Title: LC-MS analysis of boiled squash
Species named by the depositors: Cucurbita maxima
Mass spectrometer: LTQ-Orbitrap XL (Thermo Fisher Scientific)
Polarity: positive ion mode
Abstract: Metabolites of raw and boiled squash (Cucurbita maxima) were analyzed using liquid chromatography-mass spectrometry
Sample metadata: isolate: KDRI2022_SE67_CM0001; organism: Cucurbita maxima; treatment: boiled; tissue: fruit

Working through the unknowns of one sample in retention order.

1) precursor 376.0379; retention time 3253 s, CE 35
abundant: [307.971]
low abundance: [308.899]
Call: Ion formula C15H17Cl3N3O2+; adduct and structure open. This scan alone may not settle the call. Some main peaks are unassigned, so the spectrum may be mixed.

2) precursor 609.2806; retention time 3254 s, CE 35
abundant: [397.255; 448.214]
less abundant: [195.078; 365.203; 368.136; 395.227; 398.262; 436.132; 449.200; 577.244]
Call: Tentative composition C33H41N2O9+. This scan alone may not settle the call.

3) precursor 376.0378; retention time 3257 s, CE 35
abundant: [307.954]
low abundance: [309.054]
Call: Tentative composition C15H17Cl3N3O2+. This scan alone may not settle the call. Some main peaks are unassigned, so the spectrum may be mixed.

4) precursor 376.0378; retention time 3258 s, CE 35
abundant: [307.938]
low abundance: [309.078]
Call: Ion formula C15H17Cl3N3O2+; adduct and structure open. This scan alone may not settle the call. Some main peaks are unassigned, so the spectrum may be mixed.

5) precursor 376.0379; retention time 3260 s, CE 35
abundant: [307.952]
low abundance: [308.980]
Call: Ion formula C15H17Cl3N3O2+; adduct and structure open. This scan alone may not settle the call. Some main peaks are unassigned, so the spectrum may be mixed.

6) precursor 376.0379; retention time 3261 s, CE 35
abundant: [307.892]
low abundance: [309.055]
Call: Ion formula C15H17Cl3N3O2+; adduct and structure open. This scan alone may not settle the call. Some main peaks are unassigned, so the spectrum may be mixed.

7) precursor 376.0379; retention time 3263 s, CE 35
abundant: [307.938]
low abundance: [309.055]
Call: Ion formula C15H17Cl3N3O2+; adduct and structure open. This scan alone may not settle the call. Some main peaks are unassigned, so the spectrum may be mixed.

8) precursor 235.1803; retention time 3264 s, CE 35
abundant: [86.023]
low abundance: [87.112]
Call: Tentative composition C14H23N2O+. Some main peaks are unassigned, so the spectrum may be mixed.

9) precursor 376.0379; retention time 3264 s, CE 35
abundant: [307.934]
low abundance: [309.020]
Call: Ion formula C15H17Cl3N3O2+; adduct and structure open. This scan alone may not settle the call. Some main peaks are unassigned, so the spectrum may be mixed.

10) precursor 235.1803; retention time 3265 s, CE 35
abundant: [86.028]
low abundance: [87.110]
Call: Tentative composition C14H23N2O+. Some main peaks are unassigned, so the spectrum may be mixed.

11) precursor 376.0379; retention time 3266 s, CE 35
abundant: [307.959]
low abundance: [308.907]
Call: Ion formula C15H17Cl3N3O2+; adduct and structure open. This scan alone may not settle the call. Some main peaks are unassigned, so the spectrum may be mixed.

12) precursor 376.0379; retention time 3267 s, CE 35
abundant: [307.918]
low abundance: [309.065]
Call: Ion formula C15H17Cl3N3O2+; adduct and structure open. This scan alone may not settle the call. Some main peaks are unassigned, so the spectrum may be mixed.

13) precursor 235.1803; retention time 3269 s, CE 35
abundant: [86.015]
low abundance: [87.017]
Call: Tentative composition C14H23N2O+.

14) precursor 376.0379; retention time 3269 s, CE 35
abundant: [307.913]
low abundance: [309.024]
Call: Ion formula C15H17Cl3N3O2+; adduct and structure open. This scan alone may not settle the call. Some main peaks are unassigned, so the spectrum may be mixed.

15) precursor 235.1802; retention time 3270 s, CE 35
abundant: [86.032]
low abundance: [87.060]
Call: Tentative composition C14H23N2O+. Some main peaks are unassigned, so the spectrum may be mixed.

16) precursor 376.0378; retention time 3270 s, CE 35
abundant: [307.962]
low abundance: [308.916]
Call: Ion formula C15H17Cl3N3O2+; adduct and structure open. This scan alone may not settle the call. Some main peaks are unassigned, so the spectrum may be mixed.

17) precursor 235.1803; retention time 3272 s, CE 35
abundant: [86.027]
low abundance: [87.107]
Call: Tentative composition C14H23N2O+. Some main peaks are unassigned, so the spectrum may be mixed.

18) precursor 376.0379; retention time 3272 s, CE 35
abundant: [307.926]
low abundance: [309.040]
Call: Ion formula C15H17Cl3N3O2+; adduct and structure open. This scan alone may not settle the call. Some main peaks are unassigned, so the spectrum may be mixed.

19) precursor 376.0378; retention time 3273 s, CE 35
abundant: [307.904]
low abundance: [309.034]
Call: Ion formula C15H17Cl3N3O2+; adduct and structure open. This scan alone may not settle the call. Some main peaks are unassigned, so the spectrum may be mixed.

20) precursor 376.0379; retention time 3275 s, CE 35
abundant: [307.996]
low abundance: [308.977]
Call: Tentative composition C15H17Cl3N3O2+. Some main peaks are unassigned, so the spectrum may be mixed.

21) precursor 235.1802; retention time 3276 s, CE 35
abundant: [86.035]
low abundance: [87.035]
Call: Tentative composition C14H23N2O+. Some main peaks are unassigned, so the spectrum may be mixed.

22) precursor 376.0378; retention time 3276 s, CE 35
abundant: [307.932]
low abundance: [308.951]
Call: Ion formula C15H17Cl3N3O2+; adduct and structure open. This scan alone may not settle the call. Some main peaks are unassigned, so the spectrum may be mixed.

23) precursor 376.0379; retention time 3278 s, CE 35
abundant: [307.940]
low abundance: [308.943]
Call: Ion formula C15H17Cl3N3O2+; adduct and structure open. This scan alone may not settle the call. Some main peaks are unassigned, so the spectrum may be mixed.

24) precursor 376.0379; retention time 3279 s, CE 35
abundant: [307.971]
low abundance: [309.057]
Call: Ion formula C15H17Cl3N3O2+; adduct and structure open. This scan alone may not settle the call. Some main peaks are unassigned, so the spectrum may be mixed.

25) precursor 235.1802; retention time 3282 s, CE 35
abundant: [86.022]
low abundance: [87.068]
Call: Tentative composition C14H23N2O+. Some main peaks are unassigned, so the spectrum may be mixed.

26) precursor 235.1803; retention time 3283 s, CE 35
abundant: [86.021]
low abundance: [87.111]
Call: Tentative composition C14H23N2O+. Some main peaks are unassigned, so the spectrum may be mixed.

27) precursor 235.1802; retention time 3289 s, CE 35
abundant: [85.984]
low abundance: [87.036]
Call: Tentative composition C14H23N2O+. Some main peaks are unassigned, so the spectrum may be mixed.

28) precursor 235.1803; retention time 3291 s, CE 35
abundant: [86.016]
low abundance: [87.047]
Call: Tentative composition C14H23N2O+.

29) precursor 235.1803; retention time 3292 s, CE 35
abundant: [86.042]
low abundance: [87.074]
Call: Tentative composition C14H23N2O+. Some main peaks are unassigned, so the spectrum may be mixed.

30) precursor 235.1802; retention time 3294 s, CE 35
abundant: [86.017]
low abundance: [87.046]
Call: Tentative composition C14H23N2O+. Some main peaks are unassigned, so the spectrum may be mixed.
